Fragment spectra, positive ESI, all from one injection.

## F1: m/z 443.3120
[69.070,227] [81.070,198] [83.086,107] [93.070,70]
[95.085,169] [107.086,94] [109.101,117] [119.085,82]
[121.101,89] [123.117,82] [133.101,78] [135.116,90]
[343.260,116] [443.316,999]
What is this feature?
Candidate ion formulas, none certain: C23H43N2O6+, score 0.60; C26H44NaO4+, score 0.13. If right, neutral C23H42N2O6, [M+H]+. Assuming C23H43N2O6+: assigned ions: 343.260 C18H35N2O4+, 135.116 C10H15+, 133.101 C10H13+, 123.117 C9H15+, 119.085 C9H11+, 109.101 C8H13+, 107.086 C8H11+, 95.085 C7H11+, 93.070 C7H9+, 83.086 C6H11+, 81.070 C6H9+, 69.070 C5H9+. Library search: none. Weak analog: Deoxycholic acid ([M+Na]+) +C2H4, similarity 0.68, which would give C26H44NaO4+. Retention 312 s.

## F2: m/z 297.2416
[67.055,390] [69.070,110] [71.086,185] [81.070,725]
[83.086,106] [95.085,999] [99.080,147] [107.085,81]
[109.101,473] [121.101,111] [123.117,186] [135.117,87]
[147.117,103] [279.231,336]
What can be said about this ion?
A weak lead: FA 18:1;O2, C18H34O4, [M+H-H2O]+. (p = 0.55). Retention 279 s.
Peak assignments: 67.055: C5H7+ | 69.070: C5H9+ | 71.086: C5H11+ | 81.070: C6H9+ | 83.086: C6H11+ | 95.085: C7H11+ | 99.080: C6H11O+ | 107.085: C8H11+ | 109.101: C8H13+ | 123.117: C9H15+ | 135.117: C10H15+ | 147.117: C11H15+ | 279.231: C18H31O2+ (loss of H2O)

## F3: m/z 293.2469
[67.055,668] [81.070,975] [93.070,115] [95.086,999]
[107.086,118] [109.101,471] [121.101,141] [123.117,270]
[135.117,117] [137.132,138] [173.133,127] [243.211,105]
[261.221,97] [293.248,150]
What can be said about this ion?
A weak lead: FA 18:3 methyl ester, C19H32O2, [M+H]+. (p = 0.59). Retention 301 s.
Peak assignments: 67.055: C5H7+ | 81.070: C6H9+ | 93.070: C7H9+ | 95.086: C7H11+ | 107.086: C8H11+ | 109.101: C8H13+ | 123.117: C9H15+ | 135.117: C10H15+ | 137.132: C10H17+ | 243.211: C18H27+ (loss of CH6O2) | 261.221: C18H29O+ (loss of CH4O) | 293.248: C19H33O2+ (precursor)

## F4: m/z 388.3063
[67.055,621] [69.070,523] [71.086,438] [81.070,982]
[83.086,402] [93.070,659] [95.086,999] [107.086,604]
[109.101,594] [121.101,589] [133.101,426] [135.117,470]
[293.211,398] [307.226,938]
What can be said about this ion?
Ion formula probably C21H42NO5+. (p = 0.70). Retention 248 s.
Peak assignments: 67.055: C5H7+ | 69.070: C5H9+ | 71.086: C5H11+ | 81.070: C6H9+ | 83.086: C6H11+ | 93.070: C7H9+ | 95.086: C7H11+ | 107.086: C8H11+ | 109.101: C8H13+ | 133.101: C10H13+ | 135.117: C10H15+ | 293.211: C18H29O3+ (loss of C3H13NO2) | 307.226: C19H31O3+ (loss of C2H11NO2)

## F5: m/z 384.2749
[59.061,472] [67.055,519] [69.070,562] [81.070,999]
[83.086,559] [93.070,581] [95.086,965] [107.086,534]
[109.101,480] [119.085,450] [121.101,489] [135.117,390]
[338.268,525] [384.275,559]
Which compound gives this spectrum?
Ion formula probably C21H38NO5+. (p = 0.86). Retention 250 s.
Peak assignments: 67.055: C5H7+ | 69.070: C5H9+ | 81.070: C6H9+ | 83.086: C6H11+ | 93.070: C7H9+ | 95.086: C7H11+ | 107.086: C8H11+ | 109.101: C8H13+ | 119.085: C9H11+ | 135.117: C10H15+ | 338.268: C20H36NO3+ (loss of CH2O2) | 384.275: C21H38NO5+ (precursor)

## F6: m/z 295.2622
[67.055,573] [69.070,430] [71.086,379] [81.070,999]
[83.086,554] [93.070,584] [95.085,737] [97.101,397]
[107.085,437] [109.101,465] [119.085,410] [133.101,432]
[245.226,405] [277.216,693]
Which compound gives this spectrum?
A weak lead: FA 18:1;O methyl ester, C19H36O3, [M+H-H2O]+. (p = 0.65). Retention 322 s.
Peak assignments: 67.055: C5H7+ | 69.070: C5H9+ | 71.086: C5H11+ | 81.070: C6H9+ | 83.086: C6H11+ | 93.070: C7H9+ | 95.085: C7H11+ | 97.101: C7H13+ | 107.085: C8H11+ | 109.101: C8H13+ | 119.085: C9H11+ | 133.101: C10H13+ | 245.226: C18H29+ (loss of CH6O2)

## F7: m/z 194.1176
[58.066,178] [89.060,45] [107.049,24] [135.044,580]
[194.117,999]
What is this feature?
Likely formula C11H16NO2 ([M]+, ion C11H16NO2+). (p = 0.87). Retention 312 s.
Structure candidates for C11H16NO2 [M]+, most likely first: (4-carboxyphenyl)methyl-trimethylazanium, C[N+](C)(C)Cc1ccc(C(=O)O)cc1 57% | (3-carboxyphenyl)methyl-trimethylazanium, C[N+](C)(C)Cc1cccc(C(=O)O)c1 6% | none of these 37%
Peak assignments: 58.066: C3H8N+ | 107.049: C7H7O+ (loss of C4H9NO) | 135.044: C8H7O2+ (loss of C3H9N) | 194.117: C11H16NO2+ (precursor)

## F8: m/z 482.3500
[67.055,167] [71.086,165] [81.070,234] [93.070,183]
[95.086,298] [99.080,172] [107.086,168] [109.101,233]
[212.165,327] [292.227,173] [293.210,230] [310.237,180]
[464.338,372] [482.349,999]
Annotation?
Ion formula probably C27H48NO6+. A better scan would help confirm this. (p = 0.77). Retention 256 s.
Peak assignments: 67.055: C5H7+ | 71.086: C5H11+ | 81.070: C6H9+ | 93.070: C7H9+ | 95.086: C7H11+ | 99.080: C6H11O+ | 107.086: C8H11+ | 109.101: C8H13+ | 212.165: C12H22NO2+ | 292.227: C18H30NO2+ | 293.210: C18H29O3+ | 310.237: C18H32NO3+ | 464.338: C27H46NO5+ (loss of H2O) | 482.349: C27H48NO6+ (precursor)

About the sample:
Source given for the study: environmental samples
Instrument: Q Exactive
Preparation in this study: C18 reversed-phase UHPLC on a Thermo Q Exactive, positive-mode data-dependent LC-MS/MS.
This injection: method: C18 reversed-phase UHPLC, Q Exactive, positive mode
Title: EMP 500 Metabolomics
Keywords: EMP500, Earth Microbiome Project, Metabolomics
